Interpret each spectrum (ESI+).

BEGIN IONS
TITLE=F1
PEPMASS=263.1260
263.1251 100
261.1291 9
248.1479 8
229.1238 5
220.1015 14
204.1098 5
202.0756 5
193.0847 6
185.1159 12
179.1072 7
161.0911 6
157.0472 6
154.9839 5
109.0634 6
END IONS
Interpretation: Tentative composition C15H19O4+. A better scan would help confirm this. It comes off at 179 s.

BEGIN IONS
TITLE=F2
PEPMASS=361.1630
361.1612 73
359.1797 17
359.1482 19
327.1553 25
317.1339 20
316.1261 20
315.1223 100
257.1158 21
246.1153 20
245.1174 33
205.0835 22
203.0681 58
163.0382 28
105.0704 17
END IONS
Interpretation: [M+H]+ of C20H24O6; best candidate, uncertain: CCOC(=O)CCc1c(C)c2ccc(OC(C)C(C)=O)c(C)c2oc1=O. It comes off at 204 s.
Possible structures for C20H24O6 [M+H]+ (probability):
CCOC(=O)CCc1c(C)c2ccc(OC(C)C(C)=O)c(C)c2oc1=O (0.69)
none of these (0.31)
Peak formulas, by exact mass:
105.0704 C8H9+
163.0382 C9H7O3+ (loss of C11H18O3)
203.0681 C12H11O3+ (loss of C8H14O3)
205.0835 C12H13O3+ (loss of C8H12O3)
245.1174 C15H17O3+ (loss of C5H8O3)
257.1158 C16H17O3+ (loss of C4H8O3)
315.1223 C18H19O5+ (loss of C2H6O)
361.1612 C20H25O6+ (precursor)

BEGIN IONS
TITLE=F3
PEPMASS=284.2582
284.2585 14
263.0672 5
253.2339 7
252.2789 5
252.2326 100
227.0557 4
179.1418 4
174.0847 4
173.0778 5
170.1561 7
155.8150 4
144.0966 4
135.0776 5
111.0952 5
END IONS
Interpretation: Tentative composition C17H34NO2+. It comes off at 327 s.
Peak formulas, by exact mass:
252.2326 C16H30NO+ (loss of CH4O)
284.2585 C17H34NO2+ (precursor)

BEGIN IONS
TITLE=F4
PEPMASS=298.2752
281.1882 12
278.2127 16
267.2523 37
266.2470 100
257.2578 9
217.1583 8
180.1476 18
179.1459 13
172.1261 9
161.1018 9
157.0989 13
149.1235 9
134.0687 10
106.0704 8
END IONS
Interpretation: Tentative composition C18H36NO2+. Some main peaks are unassigned, so the spectrum may be mixed. It comes off at 381 s.

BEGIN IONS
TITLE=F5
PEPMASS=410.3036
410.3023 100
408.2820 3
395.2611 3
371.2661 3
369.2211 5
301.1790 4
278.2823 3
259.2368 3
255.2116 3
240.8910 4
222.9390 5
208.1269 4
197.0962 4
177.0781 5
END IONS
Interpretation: Tentative composition C25H41NNaO2+. Another ion of the same compound would help confirm this. It comes off at 503 s.

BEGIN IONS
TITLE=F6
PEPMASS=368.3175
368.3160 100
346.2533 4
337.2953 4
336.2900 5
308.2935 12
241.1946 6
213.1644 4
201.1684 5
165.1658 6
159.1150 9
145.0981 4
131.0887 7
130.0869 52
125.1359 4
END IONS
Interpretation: Tentative composition C22H42NO3+. It comes off at 568 s.
Peak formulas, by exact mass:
130.0869 C6H12NO2+
159.1150 C12H15+
308.2935 C20H38NO+ (loss of C2H4O2)
336.2900 C21H38NO2+ (loss of CH4O)
368.3160 C22H42NO3+ (precursor)

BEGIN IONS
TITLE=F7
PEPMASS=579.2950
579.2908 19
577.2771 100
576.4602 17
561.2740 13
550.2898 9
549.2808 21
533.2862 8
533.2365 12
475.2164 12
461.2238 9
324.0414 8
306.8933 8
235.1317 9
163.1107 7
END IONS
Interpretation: Tentative composition C35H39N4O4+. A better scan would help confirm this. It comes off at 588 s.

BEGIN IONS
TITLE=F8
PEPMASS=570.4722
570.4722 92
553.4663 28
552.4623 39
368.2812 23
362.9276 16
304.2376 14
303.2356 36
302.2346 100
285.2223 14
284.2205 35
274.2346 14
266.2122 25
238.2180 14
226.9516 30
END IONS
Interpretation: Tentative composition C33H64NO6+. It comes off at 632 s.
Peak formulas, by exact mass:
238.2180 C15H28NO+
266.2122 C16H28NO2+
274.2346 C15H32NO3+
284.2205 C16H30NO3+
302.2346 C16H32NO4+
368.2812 C21H38NO4+
552.4623 C33H62NO5+ (loss of H2O)
570.4722 C33H64NO6+ (precursor)

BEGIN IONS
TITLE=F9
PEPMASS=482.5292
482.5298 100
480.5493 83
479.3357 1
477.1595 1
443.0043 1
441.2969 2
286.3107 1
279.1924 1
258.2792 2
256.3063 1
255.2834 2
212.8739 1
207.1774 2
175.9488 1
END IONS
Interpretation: Likely inorganic or metal-containing ion. It comes off at 652 s.

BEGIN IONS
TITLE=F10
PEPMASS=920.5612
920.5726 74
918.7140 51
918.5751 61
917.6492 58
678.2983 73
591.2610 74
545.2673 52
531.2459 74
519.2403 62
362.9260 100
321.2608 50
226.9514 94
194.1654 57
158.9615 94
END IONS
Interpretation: Tentative composition C47H85O13P2+. What was isolated is the M+1 isotope of that ion. It comes off at 695 s.

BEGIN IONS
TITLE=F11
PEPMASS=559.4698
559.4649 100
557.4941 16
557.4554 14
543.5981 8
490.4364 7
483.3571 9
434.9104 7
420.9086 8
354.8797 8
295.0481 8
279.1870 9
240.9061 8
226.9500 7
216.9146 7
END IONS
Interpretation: Tentative composition C34H64NaO4+. Another ion of the same compound would help confirm this. It comes off at 699 s.

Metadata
Source: Cyanobacteria
Instrument: maXis
Preparation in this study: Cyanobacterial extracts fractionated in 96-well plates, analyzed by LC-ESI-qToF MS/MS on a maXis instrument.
Method: LC-ESI-qToF MS/MS, maXis
Project: Cyanobacteria
Repository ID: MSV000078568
